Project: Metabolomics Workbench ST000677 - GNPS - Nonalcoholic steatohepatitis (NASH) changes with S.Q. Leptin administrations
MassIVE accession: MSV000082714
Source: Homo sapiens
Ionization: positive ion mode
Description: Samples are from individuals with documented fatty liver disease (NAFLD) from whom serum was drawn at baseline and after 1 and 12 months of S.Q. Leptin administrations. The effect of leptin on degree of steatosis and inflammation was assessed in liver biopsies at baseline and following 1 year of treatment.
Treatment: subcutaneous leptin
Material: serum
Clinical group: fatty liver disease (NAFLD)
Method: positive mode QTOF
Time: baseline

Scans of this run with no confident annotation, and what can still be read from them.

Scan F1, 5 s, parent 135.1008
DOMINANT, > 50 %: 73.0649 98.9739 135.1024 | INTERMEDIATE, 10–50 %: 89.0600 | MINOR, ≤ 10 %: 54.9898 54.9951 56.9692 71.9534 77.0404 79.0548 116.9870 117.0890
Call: Low-mass fragments fit 89.0600 C4H9O2+. Commonly read as 89.0600 (polyethylene glycol unit), though other structures fit.

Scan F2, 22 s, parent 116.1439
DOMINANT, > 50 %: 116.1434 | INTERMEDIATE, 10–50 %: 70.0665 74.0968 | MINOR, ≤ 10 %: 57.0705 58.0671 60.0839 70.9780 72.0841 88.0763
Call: Losses from the precursor: C3H6 to 74.0968. Tentative composition C7H18N+.

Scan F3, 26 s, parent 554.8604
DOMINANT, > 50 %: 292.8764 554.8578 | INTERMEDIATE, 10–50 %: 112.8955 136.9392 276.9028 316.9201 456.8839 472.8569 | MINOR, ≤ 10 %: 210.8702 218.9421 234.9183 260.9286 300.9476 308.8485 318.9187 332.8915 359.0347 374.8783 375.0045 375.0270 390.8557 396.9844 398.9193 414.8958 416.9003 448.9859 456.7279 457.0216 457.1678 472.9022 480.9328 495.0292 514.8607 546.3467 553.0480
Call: Reads as inorganic or metal-containing ion. Estimated probability 0.80.

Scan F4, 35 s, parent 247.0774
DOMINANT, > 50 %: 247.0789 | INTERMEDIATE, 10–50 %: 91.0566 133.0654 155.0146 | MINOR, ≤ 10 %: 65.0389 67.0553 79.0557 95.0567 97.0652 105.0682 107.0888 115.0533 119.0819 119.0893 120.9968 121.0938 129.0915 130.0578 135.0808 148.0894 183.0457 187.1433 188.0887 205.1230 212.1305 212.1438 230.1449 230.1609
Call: Main product ions: 135.0808 C9H11O+, 133.0654 C9H9O+. Tentative composition C14H15O2S+.

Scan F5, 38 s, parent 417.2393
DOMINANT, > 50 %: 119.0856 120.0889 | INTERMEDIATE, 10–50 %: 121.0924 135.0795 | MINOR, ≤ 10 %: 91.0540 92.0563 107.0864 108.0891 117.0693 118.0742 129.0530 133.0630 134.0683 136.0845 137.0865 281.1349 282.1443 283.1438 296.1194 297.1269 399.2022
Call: Low-mass fragments fit 119.0856 C9H11+. Tentative formulas, best first: C23H33N2O5+, score 0.22.

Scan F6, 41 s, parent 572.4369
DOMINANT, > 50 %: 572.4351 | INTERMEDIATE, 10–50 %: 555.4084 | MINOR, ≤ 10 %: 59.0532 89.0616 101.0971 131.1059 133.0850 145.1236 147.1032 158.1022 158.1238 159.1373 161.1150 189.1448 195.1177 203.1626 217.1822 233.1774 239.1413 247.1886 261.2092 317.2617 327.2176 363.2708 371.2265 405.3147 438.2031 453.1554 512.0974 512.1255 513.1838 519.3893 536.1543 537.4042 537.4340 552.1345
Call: Losses from the precursor: NH3 to 555.4084. Tentative composition C28H62NO10+. The call may need more than this one scan.

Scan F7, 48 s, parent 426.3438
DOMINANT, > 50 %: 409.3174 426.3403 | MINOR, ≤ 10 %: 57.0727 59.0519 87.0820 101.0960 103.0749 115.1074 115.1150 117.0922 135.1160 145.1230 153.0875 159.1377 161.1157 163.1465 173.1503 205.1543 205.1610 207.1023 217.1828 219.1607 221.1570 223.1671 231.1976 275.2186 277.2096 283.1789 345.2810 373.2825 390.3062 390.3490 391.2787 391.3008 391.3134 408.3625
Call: Losses from the precursor: NH3 to 409.3174.

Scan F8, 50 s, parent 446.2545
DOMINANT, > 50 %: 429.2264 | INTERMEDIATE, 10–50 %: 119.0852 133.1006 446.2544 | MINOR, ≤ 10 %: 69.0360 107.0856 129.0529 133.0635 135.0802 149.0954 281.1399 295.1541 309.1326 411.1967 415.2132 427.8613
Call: Losses from the precursor: NH3 to 429.2264. Tentative formulas, best first: C25H36NO6+, score 0.78. Top candidate: [M+NH4]+ of C25H32O6. If C25H36NO6+: main product ions: 429.2264 C25H33O6+, 119.0852 C9H11+.

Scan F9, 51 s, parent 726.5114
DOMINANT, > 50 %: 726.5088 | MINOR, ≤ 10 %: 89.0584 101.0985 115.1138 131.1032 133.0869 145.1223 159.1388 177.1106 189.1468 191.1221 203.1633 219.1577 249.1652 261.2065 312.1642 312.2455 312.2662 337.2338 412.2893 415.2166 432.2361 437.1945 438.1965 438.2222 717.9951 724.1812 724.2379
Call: Low-mass fragments fit 159.1388 C9H19O2+, 133.0869 C6H13O3+. Commonly read as 133.0869 (polyethylene glycol unit), though other structures fit.

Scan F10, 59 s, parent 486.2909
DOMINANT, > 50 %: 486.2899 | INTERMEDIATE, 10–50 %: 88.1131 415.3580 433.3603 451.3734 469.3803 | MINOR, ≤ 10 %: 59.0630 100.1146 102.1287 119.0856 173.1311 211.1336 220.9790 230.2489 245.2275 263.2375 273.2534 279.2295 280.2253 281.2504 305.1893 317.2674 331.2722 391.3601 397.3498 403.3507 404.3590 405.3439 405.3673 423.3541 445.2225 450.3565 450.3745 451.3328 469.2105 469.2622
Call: Losses from the precursor: NH3 to 469.2622. Low-mass fragments fit 119.0856 C9H11+, 102.1287 C6H16N+, 88.1131 C5H14N+.

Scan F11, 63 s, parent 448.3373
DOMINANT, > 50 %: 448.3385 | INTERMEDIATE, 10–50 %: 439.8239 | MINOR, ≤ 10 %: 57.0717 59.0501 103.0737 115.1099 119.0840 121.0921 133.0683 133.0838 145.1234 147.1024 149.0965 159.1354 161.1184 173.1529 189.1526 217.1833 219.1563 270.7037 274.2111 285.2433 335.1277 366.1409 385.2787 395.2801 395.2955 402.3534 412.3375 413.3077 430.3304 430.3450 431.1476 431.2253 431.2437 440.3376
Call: Low-mass fragments fit 147.1024 C7H15O3+, 145.1234 C8H17O2+, 59.0501 C3H7O+.

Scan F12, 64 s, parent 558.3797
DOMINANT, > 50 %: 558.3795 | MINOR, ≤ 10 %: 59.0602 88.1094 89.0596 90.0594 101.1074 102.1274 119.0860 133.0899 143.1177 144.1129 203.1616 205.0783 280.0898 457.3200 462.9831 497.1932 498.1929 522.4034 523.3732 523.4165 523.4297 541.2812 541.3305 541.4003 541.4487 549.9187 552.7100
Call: Losses from the precursor: HCl to 522.4034. Low-mass fragments fit 102.1274 C6H16N+, 101.1074 C5H13N2+, 59.0602 C2H7N2+.

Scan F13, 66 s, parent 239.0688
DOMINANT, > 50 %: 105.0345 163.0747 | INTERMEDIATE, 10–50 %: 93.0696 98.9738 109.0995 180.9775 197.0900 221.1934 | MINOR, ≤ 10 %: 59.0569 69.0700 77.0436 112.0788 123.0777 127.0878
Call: Low-mass fragments fit 93.0696 C7H9+. Tentative formulas, best first: C10H12ClN4O+, score 0.09.

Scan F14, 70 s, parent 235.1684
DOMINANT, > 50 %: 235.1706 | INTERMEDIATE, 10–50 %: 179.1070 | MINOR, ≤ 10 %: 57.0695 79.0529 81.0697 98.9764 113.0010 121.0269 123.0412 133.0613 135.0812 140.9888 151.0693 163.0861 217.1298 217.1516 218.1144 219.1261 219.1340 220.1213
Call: [M+H]+ of C15H22O2, probably 3,5-Ditert-butyl-4-hydroxybenzaldehyde, CC(C)(C)c1cc(C=O)cc(C(C)(C)C)c1O. Estimated probability 0.82.
Ranked candidates for C15H22O2 [M+H]+: 3,5-Ditert-butyl-4-hydroxybenzaldehyde, CC(C)(C)c1cc(C=O)cc(C(C)(C)C)c1O (0.82); 3,5-Di-tert-butylsalicylaldehyde, CC(C)(C)c1cc(C=O)c(O)c(C(C)(C)C)c1 (0.06); something else (0.12)

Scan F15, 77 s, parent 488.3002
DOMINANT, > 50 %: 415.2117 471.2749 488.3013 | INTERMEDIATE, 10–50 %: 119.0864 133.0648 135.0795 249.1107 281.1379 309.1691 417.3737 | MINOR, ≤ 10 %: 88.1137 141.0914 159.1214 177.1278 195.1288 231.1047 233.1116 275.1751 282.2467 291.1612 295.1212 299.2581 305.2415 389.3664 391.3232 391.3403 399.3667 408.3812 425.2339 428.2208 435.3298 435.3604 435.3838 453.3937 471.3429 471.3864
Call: Losses from the precursor: NH3 to 471.2749. Assigned ions: 471.2749 C28H39O6+, 415.2117 C24H31O6+, 249.1107 C14H17O4+, 119.0864 C9H11+. Tentative composition C28H42NO6+. Estimated probability 0.89.

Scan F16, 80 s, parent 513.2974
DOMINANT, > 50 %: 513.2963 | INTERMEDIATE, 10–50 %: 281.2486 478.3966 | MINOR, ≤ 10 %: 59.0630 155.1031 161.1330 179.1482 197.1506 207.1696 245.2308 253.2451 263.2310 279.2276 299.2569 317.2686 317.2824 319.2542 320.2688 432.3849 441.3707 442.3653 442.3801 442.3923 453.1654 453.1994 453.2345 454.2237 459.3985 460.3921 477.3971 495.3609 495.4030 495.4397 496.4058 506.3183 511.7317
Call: Losses from the precursor: C3H9N to 454.2237. Low-mass fragments fit 161.1330 C12H17+.
